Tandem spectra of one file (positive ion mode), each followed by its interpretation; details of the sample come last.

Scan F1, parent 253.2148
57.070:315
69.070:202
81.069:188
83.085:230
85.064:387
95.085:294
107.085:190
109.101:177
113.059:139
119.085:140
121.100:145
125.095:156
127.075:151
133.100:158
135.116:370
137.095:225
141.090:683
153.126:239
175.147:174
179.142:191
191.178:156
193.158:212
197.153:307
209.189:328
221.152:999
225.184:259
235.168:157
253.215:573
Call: Losses from the precursor: C2H4 to 225.184, C4H8 to 197.153. Composition C16H29O2+; not identified further. It comes off at 9.3 min.

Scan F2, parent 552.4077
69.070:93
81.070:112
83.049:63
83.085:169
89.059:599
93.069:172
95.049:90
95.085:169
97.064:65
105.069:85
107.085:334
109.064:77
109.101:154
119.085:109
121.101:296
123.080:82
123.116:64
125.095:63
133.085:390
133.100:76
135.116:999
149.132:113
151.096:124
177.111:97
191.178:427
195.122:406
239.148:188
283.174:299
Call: Ion formula probably C28H58NO9+. It comes off at 9.3 min.

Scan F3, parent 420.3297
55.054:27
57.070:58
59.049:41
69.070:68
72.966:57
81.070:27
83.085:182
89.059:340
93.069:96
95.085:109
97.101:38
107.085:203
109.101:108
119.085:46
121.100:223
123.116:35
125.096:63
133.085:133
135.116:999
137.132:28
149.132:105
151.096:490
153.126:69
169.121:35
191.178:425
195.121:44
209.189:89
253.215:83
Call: C22H46NO6+; most likely C22H42O6 as [M+NH4]+. No structure assigned. It comes off at 9.3 min.

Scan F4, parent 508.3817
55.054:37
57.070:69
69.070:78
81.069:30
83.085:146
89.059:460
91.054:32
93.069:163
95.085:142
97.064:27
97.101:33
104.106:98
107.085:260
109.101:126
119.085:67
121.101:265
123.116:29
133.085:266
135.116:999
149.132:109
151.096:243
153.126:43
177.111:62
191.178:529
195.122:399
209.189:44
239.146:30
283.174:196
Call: C26H54NO8+; most likely C26H50O8 as [M+NH4]+. No structure assigned. It comes off at 9.2 min.

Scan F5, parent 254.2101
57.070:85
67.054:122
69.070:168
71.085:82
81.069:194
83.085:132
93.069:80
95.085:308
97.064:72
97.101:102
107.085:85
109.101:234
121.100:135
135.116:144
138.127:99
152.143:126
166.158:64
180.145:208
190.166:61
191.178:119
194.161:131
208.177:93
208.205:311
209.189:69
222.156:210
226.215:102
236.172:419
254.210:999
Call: Losses from the precursor: CO to 226.215, CH3NO to 209.189, CH2O2 to 208.205. Composition C15H28NO2+; not identified further. It comes off at 9.5 min.

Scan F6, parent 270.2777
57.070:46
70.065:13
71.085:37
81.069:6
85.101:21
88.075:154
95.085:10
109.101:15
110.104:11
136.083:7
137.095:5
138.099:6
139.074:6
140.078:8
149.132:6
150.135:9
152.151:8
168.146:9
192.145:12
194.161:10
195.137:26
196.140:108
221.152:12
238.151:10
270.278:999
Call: C17H36NO+; most likely C17H35NO as [M+H]+. No structure assigned. It comes off at 9.2 min.

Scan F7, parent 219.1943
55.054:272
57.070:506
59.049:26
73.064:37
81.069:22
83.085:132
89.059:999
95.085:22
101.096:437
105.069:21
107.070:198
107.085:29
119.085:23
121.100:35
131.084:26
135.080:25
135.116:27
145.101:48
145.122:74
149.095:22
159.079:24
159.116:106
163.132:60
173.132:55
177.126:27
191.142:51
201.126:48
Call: Likely 1-[2-(2-butoxyethoxy)ethoxy]butane, CCCCOCCOCCOCCCC (C12H26O3, [M+H]+). Class: Organooxygen compounds. It comes off at 9.3 min.
Chance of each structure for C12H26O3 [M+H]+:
- 71% 1-[2-(2-butoxyethoxy)ethoxy]butane, CCCCOCCOCCOCCCC
- 29% not listed

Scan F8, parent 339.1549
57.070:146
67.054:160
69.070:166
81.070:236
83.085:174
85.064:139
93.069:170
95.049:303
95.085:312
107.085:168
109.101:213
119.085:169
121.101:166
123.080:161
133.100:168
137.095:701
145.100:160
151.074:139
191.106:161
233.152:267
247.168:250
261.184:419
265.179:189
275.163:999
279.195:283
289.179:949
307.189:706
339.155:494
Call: C16H28KO5+; most likely C16H28O5 as [M+K]+. No structure assigned. This ion alone may not settle the call. It comes off at 9.4 min.

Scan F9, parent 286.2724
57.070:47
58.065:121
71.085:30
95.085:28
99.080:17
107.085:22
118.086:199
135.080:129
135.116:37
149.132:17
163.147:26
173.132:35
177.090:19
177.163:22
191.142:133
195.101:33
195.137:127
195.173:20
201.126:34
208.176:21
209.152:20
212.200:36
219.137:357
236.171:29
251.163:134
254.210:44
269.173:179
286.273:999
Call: Ion formula probably C17H36NO2+. It comes off at 9.4 min.

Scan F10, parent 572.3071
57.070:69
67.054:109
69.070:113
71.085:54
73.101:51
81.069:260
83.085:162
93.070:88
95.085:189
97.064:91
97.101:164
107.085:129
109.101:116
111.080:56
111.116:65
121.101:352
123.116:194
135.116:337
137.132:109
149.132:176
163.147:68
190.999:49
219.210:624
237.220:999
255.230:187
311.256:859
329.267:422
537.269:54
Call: Probably SQMG 16:1, C25H46O11S, as [M+NH4]+. It comes off at 9.3 min.

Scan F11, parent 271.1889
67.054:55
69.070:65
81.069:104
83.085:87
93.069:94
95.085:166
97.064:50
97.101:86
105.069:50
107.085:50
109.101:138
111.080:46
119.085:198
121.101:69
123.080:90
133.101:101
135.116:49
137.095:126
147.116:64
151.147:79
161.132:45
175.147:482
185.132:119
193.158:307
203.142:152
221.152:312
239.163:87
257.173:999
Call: Tentatively the lipid FA 14:2;O2 methyl ester (C15H26O4, [M+H]+). It comes off at 9.3 min.

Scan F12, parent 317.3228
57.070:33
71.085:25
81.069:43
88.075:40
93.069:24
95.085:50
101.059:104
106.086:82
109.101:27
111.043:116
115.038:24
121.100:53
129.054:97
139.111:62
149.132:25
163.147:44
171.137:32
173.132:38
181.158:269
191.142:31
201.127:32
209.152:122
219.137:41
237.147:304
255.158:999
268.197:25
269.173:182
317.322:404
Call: Composition C19H42NO2+; not identified further. What was isolated is the M+1 isotope of that ion. It comes off at 9.4 min.

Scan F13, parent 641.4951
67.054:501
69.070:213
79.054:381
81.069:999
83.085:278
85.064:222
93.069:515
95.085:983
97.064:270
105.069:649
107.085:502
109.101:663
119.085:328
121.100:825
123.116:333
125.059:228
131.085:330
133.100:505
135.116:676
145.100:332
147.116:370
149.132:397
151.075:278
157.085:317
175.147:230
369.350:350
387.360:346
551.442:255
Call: C37H69O8+; most likely C37H68O8 as [M+H]+. No structure assigned. It comes off at 9.2 min.

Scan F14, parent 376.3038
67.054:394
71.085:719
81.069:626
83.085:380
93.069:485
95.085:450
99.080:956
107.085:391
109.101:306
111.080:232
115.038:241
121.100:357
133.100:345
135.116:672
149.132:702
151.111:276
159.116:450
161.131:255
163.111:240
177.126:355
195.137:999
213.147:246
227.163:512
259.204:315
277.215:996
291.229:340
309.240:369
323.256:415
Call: Ion formula probably C20H42NO5+. It comes off at 9.4 min.

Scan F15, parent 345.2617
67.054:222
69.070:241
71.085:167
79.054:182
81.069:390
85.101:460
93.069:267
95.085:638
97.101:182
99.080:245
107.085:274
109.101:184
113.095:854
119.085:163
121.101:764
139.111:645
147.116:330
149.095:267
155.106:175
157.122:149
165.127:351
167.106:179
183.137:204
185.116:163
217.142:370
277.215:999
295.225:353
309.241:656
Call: Losses from the precursor: 2 H2O to 309.241. Tentatively the lipid FA 18:1;O3 methyl ester (C19H36O5, [M+H]+). It comes off at 9.5 min.

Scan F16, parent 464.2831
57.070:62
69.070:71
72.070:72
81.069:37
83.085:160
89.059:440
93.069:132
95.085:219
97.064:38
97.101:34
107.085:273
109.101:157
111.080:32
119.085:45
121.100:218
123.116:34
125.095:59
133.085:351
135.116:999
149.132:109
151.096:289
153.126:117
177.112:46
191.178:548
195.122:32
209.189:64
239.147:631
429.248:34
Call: C22H42NO9+; most likely C22H38O9 as [M+NH4]+. No structure assigned. A better scan would help confirm this. It comes off at 9.2 min.
Chance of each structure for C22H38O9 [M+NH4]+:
- 4% COC(=O)CCCCCCCC(=O)OCC(O)COC(=O)CCCCCCCC(=O)O (in silico)
- 3% COC(=O)CCCCCCCC(=O)OC(CO)COC(=O)CCCCCCCC(=O)O (in silico)
- 3% COC(=O)CCCCCCCC(=O)OCC(CO)OC(=O)CCCCCCCC(=O)O (in silico)
- 90% not listed

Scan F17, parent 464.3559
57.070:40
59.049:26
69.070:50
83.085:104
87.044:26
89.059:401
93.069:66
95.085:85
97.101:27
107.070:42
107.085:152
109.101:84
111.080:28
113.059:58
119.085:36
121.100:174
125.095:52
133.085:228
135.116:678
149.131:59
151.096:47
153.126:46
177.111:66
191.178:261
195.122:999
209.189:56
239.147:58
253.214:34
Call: C24H50NO7+; most likely C24H46O7 as [M+NH4]+. No structure assigned. It comes off at 9.3 min.

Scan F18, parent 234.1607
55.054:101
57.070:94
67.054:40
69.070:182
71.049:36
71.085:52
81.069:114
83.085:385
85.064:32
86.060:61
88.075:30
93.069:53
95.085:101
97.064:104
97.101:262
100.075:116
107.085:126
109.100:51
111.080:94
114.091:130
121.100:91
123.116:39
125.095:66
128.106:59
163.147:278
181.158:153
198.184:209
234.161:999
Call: Losses from the precursor: HCl to 198.184. Tentatively 12-chlorododecanamide, NC(=O)CCCCCCCCCCCCl or a related isomer (C12H24ClNO, [M+H]+). It comes off at 9.3 min.
Chance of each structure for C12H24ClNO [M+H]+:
- 66% 12-chlorododecanamide, NC(=O)CCCCCCCCCCCCl
- 34% not listed

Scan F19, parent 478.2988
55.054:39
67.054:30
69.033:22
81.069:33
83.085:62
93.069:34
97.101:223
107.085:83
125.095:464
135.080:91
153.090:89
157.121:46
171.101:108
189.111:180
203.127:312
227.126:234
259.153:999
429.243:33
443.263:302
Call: Losses from the precursor: H2O + NH3 to 443.263. Ion formula probably C23H44NO9+. It comes off at 9.5 min.

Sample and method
Listed for the study as a whole: environmental samples, Synechococcus
MS platform: Q Exactive Plus
Study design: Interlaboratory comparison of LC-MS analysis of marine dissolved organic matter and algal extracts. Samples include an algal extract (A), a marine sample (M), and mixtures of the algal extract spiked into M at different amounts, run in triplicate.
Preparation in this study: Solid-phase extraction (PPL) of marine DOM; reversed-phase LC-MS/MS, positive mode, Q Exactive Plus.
Material: marine dissolved organic matter mixed with algal extract
Method: positive mode MS2, Q Exactive Plus
Study: DOM Inter-Laboratory-LCMS-2021-Lab030
MassIVE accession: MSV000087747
